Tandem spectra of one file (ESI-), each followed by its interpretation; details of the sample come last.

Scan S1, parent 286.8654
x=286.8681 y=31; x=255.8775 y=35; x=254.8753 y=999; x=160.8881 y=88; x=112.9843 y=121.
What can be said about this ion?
Reads as inorganic or metal-containing ion. This scan alone may not settle the call. RT = 30.1 min Collision energy 21.5.

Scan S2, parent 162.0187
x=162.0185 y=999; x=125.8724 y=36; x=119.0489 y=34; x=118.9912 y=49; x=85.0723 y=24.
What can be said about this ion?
Reads as inorganic or metal-containing ion. This scan alone may not settle the call. RT = 30.1 min Collision energy 21.5.

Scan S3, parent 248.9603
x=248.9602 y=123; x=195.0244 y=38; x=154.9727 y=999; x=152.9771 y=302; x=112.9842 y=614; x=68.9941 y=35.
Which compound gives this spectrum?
Reads as inorganic or metal-containing ion. RT = 30.1 min Collision energy 21.5.

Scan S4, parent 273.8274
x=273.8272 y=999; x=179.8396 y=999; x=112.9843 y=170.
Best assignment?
Reads as inorganic or metal-containing ion. This scan alone may not settle the call. RT = 30.1 min Collision energy 21.5.

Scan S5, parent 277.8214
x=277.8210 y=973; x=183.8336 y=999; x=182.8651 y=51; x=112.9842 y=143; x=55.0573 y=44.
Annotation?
Reads as inorganic or metal-containing ion. This scan alone may not settle the call. RT = 30.1 min Collision energy 21.5.

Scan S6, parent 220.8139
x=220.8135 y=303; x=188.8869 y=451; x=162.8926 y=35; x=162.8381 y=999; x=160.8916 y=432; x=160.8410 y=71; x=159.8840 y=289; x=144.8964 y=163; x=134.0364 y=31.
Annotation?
Reads as inorganic or metal-containing ion. The spectrum may be mixed. RT = 30.1 min Collision energy 21.5.

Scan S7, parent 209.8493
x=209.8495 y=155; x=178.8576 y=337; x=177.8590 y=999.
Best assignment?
Reads as inorganic or metal-containing ion. RT = 30.1 min Collision energy 21.5.

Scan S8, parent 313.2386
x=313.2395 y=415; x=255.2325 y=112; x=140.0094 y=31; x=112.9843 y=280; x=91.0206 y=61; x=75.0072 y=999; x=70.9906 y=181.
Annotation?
Likely formula C18H34O4 ([M-H]-, ion C18H33O4-). Much of the strong signal is not assigned to this ion. RT = 30.1 min Collision energy 21.5.

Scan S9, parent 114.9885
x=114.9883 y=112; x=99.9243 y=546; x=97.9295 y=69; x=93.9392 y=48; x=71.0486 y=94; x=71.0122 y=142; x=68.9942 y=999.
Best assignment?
Reads as inorganic or metal-containing ion. This scan alone may not settle the call. The spectrum may be mixed. RT = 30.1 min Collision energy 21.5.

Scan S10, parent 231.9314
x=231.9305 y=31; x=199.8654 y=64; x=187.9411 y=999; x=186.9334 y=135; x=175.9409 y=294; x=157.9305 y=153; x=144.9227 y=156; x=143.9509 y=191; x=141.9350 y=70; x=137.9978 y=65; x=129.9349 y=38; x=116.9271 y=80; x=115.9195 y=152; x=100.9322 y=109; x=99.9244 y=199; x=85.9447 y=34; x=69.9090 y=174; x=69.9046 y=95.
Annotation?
Reads as inorganic or metal-containing ion. RT = 30.1 min Collision energy 21.5.

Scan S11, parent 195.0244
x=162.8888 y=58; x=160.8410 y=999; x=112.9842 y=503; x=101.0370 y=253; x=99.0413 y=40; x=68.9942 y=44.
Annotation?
Reads as inorganic or metal-containing ion. The spectrum may be mixed. RT = 30.1 min Collision energy 21.5.

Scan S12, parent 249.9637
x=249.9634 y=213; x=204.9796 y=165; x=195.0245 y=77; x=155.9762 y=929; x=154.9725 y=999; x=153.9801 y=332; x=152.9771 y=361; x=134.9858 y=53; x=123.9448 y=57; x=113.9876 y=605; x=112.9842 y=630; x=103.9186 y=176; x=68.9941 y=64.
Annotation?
Reads as inorganic or metal-containing ion. The spectrum may be mixed. RT = 30.1 min Collision energy 21.5.

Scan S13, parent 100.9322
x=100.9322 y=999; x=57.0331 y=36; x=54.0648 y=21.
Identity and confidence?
Reads as inorganic or metal-containing ion. This scan alone may not settle the call. RT = 30.1 min Collision energy 21.5.

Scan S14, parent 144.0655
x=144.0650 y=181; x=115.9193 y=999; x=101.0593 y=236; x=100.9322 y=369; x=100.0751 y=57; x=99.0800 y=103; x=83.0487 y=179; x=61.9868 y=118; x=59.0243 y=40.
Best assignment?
Reads as inorganic or metal-containing ion. RT = 30.1 min Collision energy 21.5.

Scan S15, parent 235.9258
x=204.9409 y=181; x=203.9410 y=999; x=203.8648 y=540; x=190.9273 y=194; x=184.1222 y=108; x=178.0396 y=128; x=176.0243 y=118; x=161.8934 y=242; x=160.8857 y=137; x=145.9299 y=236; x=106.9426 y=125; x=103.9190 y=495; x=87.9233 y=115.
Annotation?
Reads as inorganic or metal-containing ion. RT = 30.1 min Collision energy 21.5.

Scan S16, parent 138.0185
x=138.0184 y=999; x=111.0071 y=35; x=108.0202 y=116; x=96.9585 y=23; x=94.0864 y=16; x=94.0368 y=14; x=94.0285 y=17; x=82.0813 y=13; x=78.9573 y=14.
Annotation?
Reads as inorganic or metal-containing ion. This scan alone may not settle the call. RT = 30.1 min Collision energy 21.5.

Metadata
Sample origin: Solanum lycopersicum
Acquired on: Thermo Q Exactive Plus Orbitrap
Preparation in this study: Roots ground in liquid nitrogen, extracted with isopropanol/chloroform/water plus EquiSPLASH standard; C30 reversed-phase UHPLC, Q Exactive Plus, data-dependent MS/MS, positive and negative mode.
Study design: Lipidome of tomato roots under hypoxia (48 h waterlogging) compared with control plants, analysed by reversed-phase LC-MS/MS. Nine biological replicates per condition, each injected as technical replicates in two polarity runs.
Sample metadata: method: C30 reversed phase, negative mode; strain: Moneymaker; extract: isopropanol/chloroform/methanol lipid extraction; treatment: hypoxia (48 h waterlogging); material: roots
Project: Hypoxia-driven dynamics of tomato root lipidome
